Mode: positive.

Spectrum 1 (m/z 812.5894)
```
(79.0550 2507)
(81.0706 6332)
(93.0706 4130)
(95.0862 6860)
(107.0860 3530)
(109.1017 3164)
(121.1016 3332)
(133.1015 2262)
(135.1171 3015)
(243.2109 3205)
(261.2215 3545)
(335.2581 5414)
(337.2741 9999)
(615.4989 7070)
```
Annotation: By mass alone: 135.1171 C10H15+, 133.1015 C10H13+, 121.1016 C9H13+, 109.1017 C8H13+, 107.0860 C8H11+, 95.0862 C7H11+, 93.0706 C7H9+, 81.0706 C6H9+, 79.0550 C6H7+. No formula scored well. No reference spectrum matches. RT = 10.8 min

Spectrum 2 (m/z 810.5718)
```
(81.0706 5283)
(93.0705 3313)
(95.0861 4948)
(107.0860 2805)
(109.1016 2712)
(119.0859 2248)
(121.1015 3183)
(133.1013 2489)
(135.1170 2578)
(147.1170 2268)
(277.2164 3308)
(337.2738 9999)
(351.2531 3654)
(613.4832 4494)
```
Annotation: By mass alone: 147.1170 C11H15+, 135.1170 C10H15+, 133.1013 C10H13+, 121.1015 C9H13+, 119.0859 C9H11+, 109.1016 C8H13+, 107.0860 C8H11+, 95.0861 C7H11+, 93.0705 C7H9+, 81.0706 C6H9+. No formula scored well. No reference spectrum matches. RT = 10.8 min

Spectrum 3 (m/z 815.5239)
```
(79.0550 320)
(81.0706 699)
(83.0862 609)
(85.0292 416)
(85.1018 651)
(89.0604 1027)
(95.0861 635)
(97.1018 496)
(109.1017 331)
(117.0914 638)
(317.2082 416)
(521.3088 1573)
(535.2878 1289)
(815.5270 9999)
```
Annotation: By mass alone: 117.0914 C6H13O2+, 109.1017 C8H13+, 97.1018 C7H13+, 95.0861 C7H11+, 89.0604 C4H9O2+, 85.1018 C6H13+, 85.0292 C4H5O2+, 83.0862 C6H11+, 81.0706 C6H9+, 79.0550 C6H7+. Commonly read as 89.0604 (polyethylene glycol unit), though other structures fit. No formula scored well. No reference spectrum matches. RT = 10.8 min

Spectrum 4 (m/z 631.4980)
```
(79.0549 3765) "C6H7+"
(81.0706 9999) "C6H9+"
(91.0548 3748) "C7H7+"
(93.0705 6962) "C7H9+"
(95.0861 8804) "C7H11+"
(107.0860 5631) "C8H11+"
(109.1017 4470) "C8H13+"
(119.0859 3918) "C9H11+"
(121.1015 4549) "C9H13+"
(133.1013 3914) "C10H13+"
(135.1171 4115) "C10H15+"
(277.2164 6497) "C18H29O2+"
(337.2740 6849) "C21H37O3+"
(613.4844 4686) "C39H65O5+ (loss of H2O)"
```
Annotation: Ion C39H67O6+, likely [M+H]+ of C39H66O6; structure open. (p = 0.77). RT = 10.8 min

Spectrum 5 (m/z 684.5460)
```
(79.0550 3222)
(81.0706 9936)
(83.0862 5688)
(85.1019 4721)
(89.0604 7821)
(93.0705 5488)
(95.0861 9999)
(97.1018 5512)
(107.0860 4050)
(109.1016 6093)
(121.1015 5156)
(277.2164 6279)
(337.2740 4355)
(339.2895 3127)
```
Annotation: By mass alone: 121.1015 C9H13+, 109.1016 C8H13+, 107.0860 C8H11+, 97.1018 C7H13+, 95.0861 C7H11+, 93.0705 C7H9+, 89.0604 C4H9O2+, 85.1019 C6H13+, 83.0862 C6H11+, 81.0706 C6H9+, 79.0550 C6H7+. Commonly read as 89.0604 (polyethylene glycol unit), though other structures fit. No formula scored well. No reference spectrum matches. RT = 10.8 min

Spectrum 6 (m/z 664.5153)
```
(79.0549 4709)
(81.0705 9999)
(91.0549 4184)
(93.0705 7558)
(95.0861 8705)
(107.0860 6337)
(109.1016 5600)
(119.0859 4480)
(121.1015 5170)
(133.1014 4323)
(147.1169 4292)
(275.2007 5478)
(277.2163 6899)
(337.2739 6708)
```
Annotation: Formula candidates: C39H70NO7+ (score 0.84, explains 100%). The first would be C39H69NO7 as [M+H]+. Assuming C39H70NO7+: assigned ions: 337.2739 C21H37O3+, 277.2163 C18H29O2+, 275.2007 C18H27O2+, 147.1169 C11H15+, 133.1014 C10H13+, 121.1015 C9H13+, 119.0859 C9H11+, 109.1016 C8H13+, 107.0860 C8H11+, 95.0861 C7H11+, 93.0705 C7H9+, 91.0549 C7H7+, 81.0705 C6H9+, 79.0549 C6H7+. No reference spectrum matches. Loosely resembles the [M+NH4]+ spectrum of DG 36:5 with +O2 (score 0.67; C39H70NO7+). RT = 10.9 min

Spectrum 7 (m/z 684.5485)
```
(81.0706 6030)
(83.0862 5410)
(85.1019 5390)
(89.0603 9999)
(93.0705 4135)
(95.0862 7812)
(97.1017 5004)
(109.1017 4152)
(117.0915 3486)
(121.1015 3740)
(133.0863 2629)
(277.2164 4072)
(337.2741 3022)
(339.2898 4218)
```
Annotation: By mass alone: 133.0863 C6H13O3+, 121.1015 C9H13+, 117.0915 C6H13O2+, 109.1017 C8H13+, 97.1017 C7H13+, 95.0862 C7H11+, 93.0705 C7H9+, 89.0603 C4H9O2+, 85.1019 C6H13+, 83.0862 C6H11+, 81.0706 C6H9+. Commonly read as 133.0863 (polyethylene glycol unit), 89.0603 (polyethylene glycol unit), though other structures fit. No formula scored well. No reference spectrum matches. RT = 10.9 min

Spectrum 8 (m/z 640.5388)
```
(81.0706 1003) "C6H9+"
(83.0862 1542) "C6H11+"
(85.1019 9999) "C6H13+"
(89.0603 3230)
(93.0704 659) "C7H9+"
(95.0861 1017) "C7H11+"
(97.1018 1553) "C7H13+"
(99.1173 1249) "C7H15+"
(109.1017 846) "C8H13+"
(111.1172 731) "C8H15+"
(117.0914 4804) "C6H13O2+"
(133.0861 717)
(141.1639 1417) "C10H21+"
(313.2750 1005) "C19H37O3+"
```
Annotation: Ion C34H74NO9+, likely [M+NH4]+ of C34H70O9; structure open. Class: Organooxygen compounds. (p = 0.81). RT = 10.9 min.
Structure candidates for C34H70O9 [M+NH4]+, most likely first: CCCCCCCCCCOCC(C)OCC(C)OCC(C)OCC(C)OCC(C)OCC(C)OCC(C)OCC(C)O (in silico): 0.15; CCCCCCCCCCCCOCC(C)OCC(C)OCC(C)OCC(C)OCC(C)OCC(C)OCCOCCO: 0.04; other: 0.81

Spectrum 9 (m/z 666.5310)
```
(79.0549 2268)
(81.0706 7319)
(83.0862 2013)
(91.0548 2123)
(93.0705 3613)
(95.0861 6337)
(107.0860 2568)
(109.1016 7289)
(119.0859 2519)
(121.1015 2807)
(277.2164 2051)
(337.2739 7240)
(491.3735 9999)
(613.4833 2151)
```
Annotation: Formula candidates: C39H72NO7+ (score 0.85, explains 100%). Assuming C39H72NO7+: fragment formulas: 613.4833 C39H65O5+, 491.3735 C30H51O5+, 337.2739 C21H37O3+, 277.2164 C18H29O2+, 121.1015 C9H13+, 119.0859 C9H11+, 109.1016 C8H13+, 107.0860 C8H11+, 95.0861 C7H11+, 93.0705 C7H9+, 91.0548 C7H7+, 83.0862 C6H11+, 81.0706 C6H9+, 79.0549 C6H7+. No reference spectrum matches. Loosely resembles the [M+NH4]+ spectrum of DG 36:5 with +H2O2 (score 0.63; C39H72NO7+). RT = 10.9 min

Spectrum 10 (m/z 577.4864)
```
(79.0549 2719) "C6H7+"
(81.0706 6865) "C6H9+"
(83.0862 3056) "C6H11+"
(93.0705 4870) "C7H9+"
(95.0861 6708) "C7H11+"
(97.1018 3103) "C7H13+"
(107.0860 3676) "C8H11+"
(109.1017 5444) "C8H13+"
(119.0858 2551) "C9H11+"
(121.1016 5273) "C9H13+"
(135.1171 3857) "C10H15+"
(149.1327 2462) "C11H17+"
(277.2165 9999) "C18H29O2+"
(295.2267 4155) "C18H31O3+"
```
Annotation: Best ion formula, uncertain: C36H65O5+. This scan alone may not settle the call. (p = 0.72). RT = 10.9 min

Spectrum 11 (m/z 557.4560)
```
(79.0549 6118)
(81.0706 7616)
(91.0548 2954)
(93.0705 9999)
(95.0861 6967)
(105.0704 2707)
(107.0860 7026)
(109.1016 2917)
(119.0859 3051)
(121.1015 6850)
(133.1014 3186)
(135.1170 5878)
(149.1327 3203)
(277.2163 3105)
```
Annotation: Formula candidates: C36H61O4+ (score 0.83, explains 100%). Assuming C36H61O4+: fragments: 277.2163 C18H29O2+, 149.1327 C11H17+, 135.1170 C10H15+, 133.1014 C10H13+, 121.1015 C9H13+, 119.0859 C9H11+, 109.1016 C8H13+, 107.0860 C8H11+, 105.0704 C8H9+, 95.0861 C7H11+, 93.0705 C7H9+, 91.0548 C7H7+, 81.0706 C6H9+, 79.0549 C6H7+. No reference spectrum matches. RT = 11.0 min

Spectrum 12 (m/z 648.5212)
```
(79.0549 4848) "C6H7+"
(81.0706 9999) "C6H9+"
(93.0705 7040) "C7H9+"
(95.0861 9848) "C7H11+"
(105.0704 4753) "C8H9+"
(107.0860 5229) "C8H11+"
(109.1016 4838) "C8H13+"
(119.0859 5019) "C9H11+"
(121.1015 5244) "C9H13+"
(133.1014 5849) "C10H13+"
(147.1169 5375) "C11H15+"
(259.2057 4912) "C18H27O+"
(335.2580 5610) "C21H35O3+"
(337.2739 5297) "C21H37O3+"
```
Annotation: Best ion formula, uncertain: C39H70NO6+. RT = 11.0 min

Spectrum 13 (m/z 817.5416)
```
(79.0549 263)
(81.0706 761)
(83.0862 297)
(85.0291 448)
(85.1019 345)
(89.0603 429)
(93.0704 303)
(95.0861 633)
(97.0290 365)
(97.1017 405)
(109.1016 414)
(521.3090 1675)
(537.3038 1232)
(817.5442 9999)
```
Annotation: By mass alone: 109.1016 C8H13+, 97.1017 C7H13+, 97.0290 C5H5O2+, 95.0861 C7H11+, 93.0704 C7H9+, 89.0603 C4H9O2+, 85.1019 C6H13+, 85.0291 C4H5O2+, 83.0862 C6H11+, 81.0706 C6H9+, 79.0549 C6H7+. Commonly read as 89.0603 (polyethylene glycol unit), though other structures fit. No formula scored well. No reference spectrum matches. RT = 11.0 min

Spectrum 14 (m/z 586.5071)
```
(81.0706 2124) "C6H9+"
(93.0705 1551) "C7H9+"
(95.0861 1548) "C7H11+"
(109.1017 4751) "C8H13+"
(121.1016 861) "C9H13+"
(135.1171 1267) "C10H15+"
(149.1327 2254) "C11H17+"
(155.1069 4599) "C9H15O2+"
(159.1171 966) "C12H15+"
(173.1175 9999) "C9H17O3+"
(195.1383 4316) "C12H19O2+"
(213.1487 1535) "C12H21O3+"
(277.2165 3947) "C18H29O2+"
(295.2271 2771) "C18H31O3+"
```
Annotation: Ion C34H68NO6+, likely [M+NH4]+ of C34H64O6; structure open. This scan alone may not settle the call. (p = 0.84). RT = 11.0 min

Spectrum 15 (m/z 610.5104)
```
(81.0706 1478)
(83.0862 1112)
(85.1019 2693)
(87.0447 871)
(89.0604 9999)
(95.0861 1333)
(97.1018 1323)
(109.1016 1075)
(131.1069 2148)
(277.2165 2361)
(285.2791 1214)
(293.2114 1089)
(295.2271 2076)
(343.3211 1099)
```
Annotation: By mass alone: 131.1069 C7H15O2+, 109.1016 C8H13+, 97.1018 C7H13+, 95.0861 C7H11+, 89.0604 C4H9O2+, 87.0447 C4H7O2+, 85.1019 C6H13+, 83.0862 C6H11+, 81.0706 C6H9+. Commonly read as 89.0604 (polyethylene glycol unit), though other structures fit. No formula scored well. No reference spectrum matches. RT = 11.0 min

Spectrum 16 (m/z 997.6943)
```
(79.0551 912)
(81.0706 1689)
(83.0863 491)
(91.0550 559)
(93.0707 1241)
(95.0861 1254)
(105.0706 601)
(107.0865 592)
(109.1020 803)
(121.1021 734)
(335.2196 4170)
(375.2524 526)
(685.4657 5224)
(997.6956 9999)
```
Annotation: By mass alone: 121.1021 C9H13+, 109.1020 C8H13+, 107.0865 C8H11+, 105.0706 C8H9+, 95.0861 C7H11+, 93.0707 C7H9+, 91.0550 C7H7+, 83.0863 C6H11+, 81.0706 C6H9+, 79.0551 C6H7+. No formula scored well. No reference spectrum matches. RT = 11.0 min

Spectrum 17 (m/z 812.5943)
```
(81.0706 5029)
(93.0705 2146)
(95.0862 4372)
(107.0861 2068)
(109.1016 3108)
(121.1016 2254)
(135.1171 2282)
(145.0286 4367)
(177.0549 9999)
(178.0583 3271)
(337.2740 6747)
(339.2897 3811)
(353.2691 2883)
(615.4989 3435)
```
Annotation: By mass alone: 135.1171 C10H15+, 121.1016 C9H13+, 109.1016 C8H13+, 107.0861 C8H11+, 95.0862 C7H11+, 93.0705 C7H9+, 81.0706 C6H9+. No formula scored well. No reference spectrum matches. RT = 11.0 min

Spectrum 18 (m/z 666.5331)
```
(79.0550 3713) "C6H7+"
(81.0706 9218) "C6H9+"
(93.0705 5502) "C7H9+"
(95.0861 9999) "C7H11+"
(105.0704 2905) "C8H9+"
(107.0861 4030) "C8H11+"
(109.1017 4929) "C8H13+"
(121.1016 4780) "C9H13+"
(133.1014 2903) "C10H13+"
(135.1171 2920) "C10H15+"
(147.1170 2873) "C11H15+"
(277.2165 7436) "C18H29O2+"
(295.2272 3064) "C18H31O3+"
(337.2740 9179) "C21H37O3+"
```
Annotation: Best ion formula, uncertain: C39H72NO7+. (p = 0.56). RT = 11.0 min

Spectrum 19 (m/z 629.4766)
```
(81.0706 4531) "C6H9+"
(93.0706 3999) "C7H9+"
(95.0862 3972) "C7H11+"
(105.0705 2807) "C8H9+"
(107.0861 3203) "C8H11+"
(119.0859 2517) "C9H11+"
(133.1015 2888) "C10H13+"
(219.1748 6381) "C15H23O+"
(275.2009 2517) "C18H27O2+"
(277.2166 5898) "C18H29O2+"
(349.2355 2900) "C19H34NaO4+"
(351.2520 2732) "C19H36NaO4+"
(611.4677 4545) "C37H64NaO5+ (loss of H2O)"
(629.4764 9999) "precursor"
```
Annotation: Best ion formula, uncertain: C37H66NaO6+. This ion alone may not settle the call. (p = 0.73). RT = 11.0 min

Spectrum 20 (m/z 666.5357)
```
(79.0550 3545) "C6H7+"
(81.0706 9340) "C6H9+"
(91.0549 3149) "C7H7+"
(93.0705 6327) "C7H9+"
(95.0862 9940) "C7H11+"
(107.0860 4328) "C8H11+"
(109.1017 5117) "C8H13+"
(119.0859 3125) "C9H11+"
(121.1016 5161) "C9H13+"
(133.1014 3134) "C10H13+"
(147.1170 2900) "C11H15+"
(277.2164 7558) "C18H29O2+"
(337.2740 9999) "C21H37O3+"
(351.2534 3244) "C21H35O4+"
```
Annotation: Best ion formula, uncertain: C39H72NO7+. (p = 0.56). RT = 11.0 min

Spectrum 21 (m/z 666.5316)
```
(79.0549 3457) "C6H7+"
(81.0706 9081) "C6H9+"
(93.0705 6000) "C7H9+"
(95.0862 8803) "C7H11+"
(97.1018 3149) "C7H13+"
(107.0861 4426) "C8H11+"
(109.1017 5429) "C8H13+"
(121.1016 4509) "C9H13+"
(133.1016 3198) "C10H13+"
(227.1281 3225) "C12H19O4+"
(277.2166 7948) "C18H29O2+"
(337.2741 9999) "C21H37O3+"
(339.2899 4265) "C21H39O3+"
(351.2534 4868) "C21H35O4+"
```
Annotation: Best ion formula, uncertain: C39H72NO7+. (p = 0.56). RT = 11.1 min

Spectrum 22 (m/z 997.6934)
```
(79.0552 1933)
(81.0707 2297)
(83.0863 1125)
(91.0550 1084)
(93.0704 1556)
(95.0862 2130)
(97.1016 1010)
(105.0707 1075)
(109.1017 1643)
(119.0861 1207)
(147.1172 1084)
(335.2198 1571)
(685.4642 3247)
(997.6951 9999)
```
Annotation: By mass alone: 147.1172 C11H15+, 119.0861 C9H11+, 109.1017 C8H13+, 105.0707 C8H9+, 97.1016 C7H13+, 95.0862 C7H11+, 93.0704 C7H9+, 91.0550 C7H7+, 83.0863 C6H11+, 81.0707 C6H9+, 79.0552 C6H7+. Commonly read as 91.0550 (benzyl or tropylium), though other structures fit. No formula scored well. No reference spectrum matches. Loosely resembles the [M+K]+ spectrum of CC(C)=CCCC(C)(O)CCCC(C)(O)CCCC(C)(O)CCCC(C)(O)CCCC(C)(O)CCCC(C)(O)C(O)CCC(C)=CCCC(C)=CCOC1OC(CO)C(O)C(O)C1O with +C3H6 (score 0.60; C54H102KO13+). RT = 11.1 min

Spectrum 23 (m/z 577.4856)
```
(81.0706 7983) "C6H9+"
(83.0862 1319) "C6H11+"
(93.0705 1832) "C7H9+"
(95.0861 7382) "C7H11+"
(107.0860 1527) "C8H11+"
(109.1016 3711) "C8H13+"
(121.1015 2272) "C9H13+"
(123.1171 2129) "C9H15+"
(133.1014 1416) "C10H13+"
(135.1171 1548) "C10H15+"
(137.1327 1521) "C10H17+"
(147.1169 1323) "C11H15+"
(261.2214 1672) "C18H29O+"
(279.2320 9999) "C18H31O2+"
```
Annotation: Best ion formula, uncertain: C36H65O5+. (p = 0.90). RT = 11.1 min

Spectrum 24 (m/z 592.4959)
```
(81.0706 9037) "C6H9+"
(93.0705 1489) "C7H9+"
(95.0862 9477) "C7H11+"
(97.1018 1348) "C7H13+"
(107.0860 1532) "C8H11+"
(109.1017 3942) "C8H13+"
(121.1016 1650) "C9H13+"
(123.1172 3217) "C9H15+"
(135.1171 1659) "C10H15+"
(137.1327 2472) "C10H17+"
(173.1328 1858) "C13H17+"
(277.2165 3205) "C18H29O2+"
(279.2321 9999) "C18H31O2+"
(295.2272 1269) "C18H31O3+"
```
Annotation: Ion C36H66NO5+, likely [M+NH4]+ of C36H62O5; structure open. (p = 0.82). RT = 11.1 min

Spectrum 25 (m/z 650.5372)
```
(79.0549 4006) "C6H7+"
(81.0706 9999) "C6H9+"
(93.0705 6630) "C7H9+"
(95.0861 9433) "C7H11+"
(107.0860 4855) "C8H11+"
(109.1016 4216) "C8H13+"
(119.0859 3401) "C9H11+"
(121.1015 5322) "C9H13+"
(135.1170 3947) "C10H15+"
(261.2214 3764) "C18H29O+"
(335.2582 3388) "C21H35O3+"
(337.2739 7353) "C21H37O3+"
(597.4878 5717) "C39H65O4+ (loss of 2 H2O + NH3)"
(615.4987 4553) "C39H67O5+ (loss of H2O + NH3)"
```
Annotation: Best ion formula, uncertain: C39H72NO6+. RT = 11.1 min

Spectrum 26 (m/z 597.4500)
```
(79.0538 614) "C6H7+"
(81.0694 1272) "C6H9+"
(93.0693 769) "C7H9+"
(95.0848 1169) "C7H11+"
(105.0691 588)
(107.0847 510)
(109.1017 526) "C8H13+"
(119.0859 689) "C9H11+"
(121.1015 496) "C9H13+"
(131.0858 470) "C10H11+"
(133.1015 703) "C10H13+"
(145.1014 524) "C11H13+"
(317.2097 1887) "C18H30NaO3+"
(319.2247 9999) "C18H32NaO3+"
```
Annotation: Ion C36H62NaO5+, likely [M+Na]+ of C36H62O5; structure open. This ion alone may not settle the call. (p = 0.79). RT = 11.1 min

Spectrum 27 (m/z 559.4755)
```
(79.0549 1459) "C6H7+"
(81.0706 9999) "C6H9+"
(93.0705 2230) "C7H9+"
(95.0861 9804) "C7H11+"
(107.0861 1686) "C8H11+"
(109.1017 3884) "C8H13+"
(121.1015 1905) "C9H13+"
(123.1172 1980) "C9H15+"
(135.1171 1568) "C10H15+"
(137.1327 1341) "C10H17+"
(173.1328 1311) "C13H17+"
(262.2529 2174)
(263.2570 2021)
(279.2320 2064) "C18H31O2+"
```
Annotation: Best ion formula, uncertain: C36H63O4+. This scan alone may not settle the call. (p = 0.69). RT = 11.2 min

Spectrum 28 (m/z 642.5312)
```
(81.0706 3610) "C6H9+"
(83.0862 1728) "C6H11+"
(93.0705 2192) "C7H9+"
(95.0861 3466) "C7H11+"
(107.0860 1542) "C8H11+"
(109.1016 3886) "C8H13+"
(149.1327 1365) "C11H17+"
(229.1437 1626) "C12H21O4+"
(269.1747 1369) "C15H25O4+"
(277.2164 1882) "C18H29O2+"
(313.2739 9999) "C19H37O3+"
(351.2532 1380) "C21H35O4+"
(467.3736 4609) "C28H51O5+"
(507.4048 7802)
```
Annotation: Best ion formula, uncertain: C37H72NO7+. RT = 11.2 min

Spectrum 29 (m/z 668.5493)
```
(81.0706 6699) "C6H9+"
(83.0862 3393) "C6H11+"
(89.0604 4975)
(93.0705 4238) "C7H9+"
(95.0861 5478) "C7H11+"
(97.1018 2956) "C7H13+"
(107.0860 2937) "C8H11+"
(109.1016 6088) "C8H13+"
(121.1015 3662) "C9H13+"
(135.1171 3083) "C10H15+"
(149.1327 2829) "C11H17+"
(339.2897 9999) "C21H39O3+"
(493.3894 6083) "C30H53O5+"
(533.4208 8017)
```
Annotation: Best ion formula, uncertain: C39H74NO7+. RT = 11.2 min

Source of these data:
Source: Mus musculus
MS platform: Q Exactive
Preparation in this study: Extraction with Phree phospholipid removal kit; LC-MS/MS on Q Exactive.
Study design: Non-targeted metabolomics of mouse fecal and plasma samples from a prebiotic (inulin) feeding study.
Treatment: inulin prebiotic
Extract: Phree phospholipid removal kit
Dataset: Plasma and Fecal Samples
Tags: metabolomics, plasma
MassIVE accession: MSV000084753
